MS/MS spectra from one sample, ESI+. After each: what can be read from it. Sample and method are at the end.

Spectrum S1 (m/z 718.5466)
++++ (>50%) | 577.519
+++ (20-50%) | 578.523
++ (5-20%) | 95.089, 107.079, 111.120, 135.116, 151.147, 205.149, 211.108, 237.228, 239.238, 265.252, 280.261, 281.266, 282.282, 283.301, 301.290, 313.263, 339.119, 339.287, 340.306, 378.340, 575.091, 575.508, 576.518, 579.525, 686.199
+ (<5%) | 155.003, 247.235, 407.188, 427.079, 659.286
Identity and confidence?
Mass differences fit C2H8NO4P to 577.519. Tentative composition C39H77NO8P+. This scan alone may not settle the call. Estimated probability 0.82. RT = 6.3 min

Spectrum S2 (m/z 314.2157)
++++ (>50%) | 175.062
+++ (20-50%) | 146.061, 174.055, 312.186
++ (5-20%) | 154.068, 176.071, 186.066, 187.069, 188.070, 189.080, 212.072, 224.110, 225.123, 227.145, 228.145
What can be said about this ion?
Tentative composition C20H28NO2+. This scan alone may not settle the call. Estimated probability 0.55. RT = 6.3 min.
Possible structures for C20H27NO2 [M+H]+ (probability): 1-hydroxy-2-[(Z)-undec-4-enyl]quinolin-4-one, CCCCCCC=CCCCc1cc(=O)c2ccccc2n1O 0.17; 1-methoxy-3-methyl-2-[(E)-non-2-enyl]quinolin-4-one, CCCCCCC=CCc1c(C)c(=O)c2ccccc2n1OC 0.06; 2-((Z)-undec-4'-enyl)-4-hydroxyquinoline N-oxide, CCCCCCC=CCCCc1cc(O)c2ccccc2[n+]1[O-] 0.03; none of these 0.74

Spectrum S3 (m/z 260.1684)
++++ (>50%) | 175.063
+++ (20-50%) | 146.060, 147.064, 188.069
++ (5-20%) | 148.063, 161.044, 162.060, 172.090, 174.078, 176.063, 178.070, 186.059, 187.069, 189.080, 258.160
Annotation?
Probably not a sample metabolite as such: calcium adduct ion, CaC15H26N+. This scan alone may not settle the call. Estimated probability 0.69. RT = 6.4 min

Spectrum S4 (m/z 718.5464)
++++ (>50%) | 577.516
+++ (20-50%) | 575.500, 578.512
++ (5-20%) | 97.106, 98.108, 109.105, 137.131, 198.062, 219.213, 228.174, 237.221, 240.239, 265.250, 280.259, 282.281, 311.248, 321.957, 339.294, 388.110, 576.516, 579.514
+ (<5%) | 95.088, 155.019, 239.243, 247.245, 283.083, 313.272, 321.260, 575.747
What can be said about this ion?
Likely formula C39H76NO8P ([M+H]+, ion C39H77NO8P+). This scan alone may not settle the call. Estimated probability 0.76. RT = 6.4 min

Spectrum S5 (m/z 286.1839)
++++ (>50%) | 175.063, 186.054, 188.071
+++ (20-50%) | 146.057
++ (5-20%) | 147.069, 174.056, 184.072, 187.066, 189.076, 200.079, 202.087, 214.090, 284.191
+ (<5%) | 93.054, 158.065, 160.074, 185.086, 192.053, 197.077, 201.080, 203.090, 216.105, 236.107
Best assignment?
Probably not a sample metabolite as such: calcium adduct ion, CaC15H29NNa+. Estimated probability 0.79. RT = 6.4 min

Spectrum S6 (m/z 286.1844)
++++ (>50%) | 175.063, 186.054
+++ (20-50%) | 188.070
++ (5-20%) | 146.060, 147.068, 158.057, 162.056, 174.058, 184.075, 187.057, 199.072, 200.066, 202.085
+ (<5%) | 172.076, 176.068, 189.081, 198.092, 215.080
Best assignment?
Probably not a sample metabolite as such: calcium adduct ion, CaC15H29NNa+. Estimated probability 0.79. RT = 6.4 min

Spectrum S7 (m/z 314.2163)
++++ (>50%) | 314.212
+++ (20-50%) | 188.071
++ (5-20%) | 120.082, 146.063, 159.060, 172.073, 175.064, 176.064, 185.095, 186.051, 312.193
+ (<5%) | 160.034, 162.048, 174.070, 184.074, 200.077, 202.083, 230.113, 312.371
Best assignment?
Likely metal adduct ion. This scan alone may not settle the call. Estimated probability 0.59. RT = 6.4 min

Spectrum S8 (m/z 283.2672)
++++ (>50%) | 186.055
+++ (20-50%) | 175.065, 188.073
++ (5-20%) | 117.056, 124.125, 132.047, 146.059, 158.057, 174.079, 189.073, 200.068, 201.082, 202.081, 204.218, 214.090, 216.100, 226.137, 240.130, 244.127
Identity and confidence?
Tentative composition C18H35O2+. This scan alone may not settle the call. Much of the strong signal is not assigned to this ion. RT = 6.4 min

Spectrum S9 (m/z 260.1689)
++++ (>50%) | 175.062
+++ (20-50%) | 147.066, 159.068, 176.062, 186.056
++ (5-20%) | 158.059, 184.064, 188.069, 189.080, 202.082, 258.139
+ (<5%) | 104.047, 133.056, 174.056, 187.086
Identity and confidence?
Fragments: 188.069 C11H10NO2+, 174.056 C10H8NO2+, 158.059 C10H8NO+. Likely formula C16H21NO2 ([M+H]+, ion C16H22NO2+). Estimated probability 0.74. RT = 6.5 min.
Possible structures for C16H21NO2 [M+H]+ (probability): 2-heptyl-3-hydroxy-4(1H)-Quinolone, CCCCCCCc1nc2ccccc2c(O)c1O 0.24; none of these 0.76

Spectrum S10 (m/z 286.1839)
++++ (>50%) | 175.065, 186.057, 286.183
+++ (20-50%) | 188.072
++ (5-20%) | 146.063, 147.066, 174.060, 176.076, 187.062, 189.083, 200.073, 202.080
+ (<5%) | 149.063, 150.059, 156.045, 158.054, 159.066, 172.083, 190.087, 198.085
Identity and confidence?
Probably not a sample metabolite as such: calcium adduct ion, CaC15H29NNa+. Estimated probability 0.79. RT = 6.5 min

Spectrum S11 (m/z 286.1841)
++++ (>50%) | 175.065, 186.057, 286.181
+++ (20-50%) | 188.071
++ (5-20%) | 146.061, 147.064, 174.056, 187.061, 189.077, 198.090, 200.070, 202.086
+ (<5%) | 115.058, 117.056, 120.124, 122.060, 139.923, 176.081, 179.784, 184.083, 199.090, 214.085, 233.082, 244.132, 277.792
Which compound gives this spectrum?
Probably not a sample metabolite as such: calcium adduct ion, CaC17H28N+. Estimated probability 0.60. RT = 6.6 min

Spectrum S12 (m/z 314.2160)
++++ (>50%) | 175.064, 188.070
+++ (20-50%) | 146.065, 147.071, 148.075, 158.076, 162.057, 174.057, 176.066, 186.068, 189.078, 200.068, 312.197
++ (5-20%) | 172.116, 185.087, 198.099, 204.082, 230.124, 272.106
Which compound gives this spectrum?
Likely metal adduct ion. Estimated probability 0.77. RT = 6.6 min

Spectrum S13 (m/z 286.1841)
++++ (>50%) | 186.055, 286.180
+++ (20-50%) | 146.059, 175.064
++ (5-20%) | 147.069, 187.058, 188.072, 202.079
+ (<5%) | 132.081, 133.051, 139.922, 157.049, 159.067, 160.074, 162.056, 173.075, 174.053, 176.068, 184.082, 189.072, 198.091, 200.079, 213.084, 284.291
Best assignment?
Probably not a sample metabolite as such: calcium adduct ion, CaC17H28N+. Estimated probability 0.81. RT = 6.6 min

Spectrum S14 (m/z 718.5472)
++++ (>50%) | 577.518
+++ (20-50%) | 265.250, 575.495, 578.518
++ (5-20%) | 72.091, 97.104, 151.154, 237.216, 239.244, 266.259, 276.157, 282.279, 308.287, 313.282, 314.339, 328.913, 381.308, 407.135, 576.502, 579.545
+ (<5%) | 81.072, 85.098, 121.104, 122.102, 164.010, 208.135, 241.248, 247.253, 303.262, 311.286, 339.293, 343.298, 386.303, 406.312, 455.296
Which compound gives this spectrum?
Tentative composition C39H77NO8P+. Likely class: Glycerophospholipids. This scan alone may not settle the call. Estimated probability 0.85. RT = 6.6 min

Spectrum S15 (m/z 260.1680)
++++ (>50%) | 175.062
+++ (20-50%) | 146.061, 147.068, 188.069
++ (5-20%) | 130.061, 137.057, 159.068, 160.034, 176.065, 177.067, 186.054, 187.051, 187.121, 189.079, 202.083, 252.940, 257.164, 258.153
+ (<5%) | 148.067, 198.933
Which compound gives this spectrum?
Fragments: 188.069 C11H10NO2+, 146.061 C9H8NO+. Likely formula C16H21NO2 ([M+H]+, ion C16H22NO2+). Estimated probability 0.75. RT = 6.7 min.
Possible structures for C16H21NO2 [M+H]+ (probability): 2-heptyl-3-hydroxy-4(1H)-Quinolone, CCCCCCCc1nc2ccccc2c(O)c1O 0.24; none of these 0.76

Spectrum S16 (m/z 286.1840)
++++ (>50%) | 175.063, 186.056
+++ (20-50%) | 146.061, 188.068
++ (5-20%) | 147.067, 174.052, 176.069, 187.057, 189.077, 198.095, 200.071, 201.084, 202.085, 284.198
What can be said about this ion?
Probably not a sample metabolite as such: calcium adduct ion, CaC15H29NNa+. Estimated probability 0.79. RT = 6.7 min

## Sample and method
Species: Pseudomonas aeruginosa
Instrument: microTOF LC
Extract: ethyl acetate/methanol
Genotype: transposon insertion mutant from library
Strain: PA14
Project: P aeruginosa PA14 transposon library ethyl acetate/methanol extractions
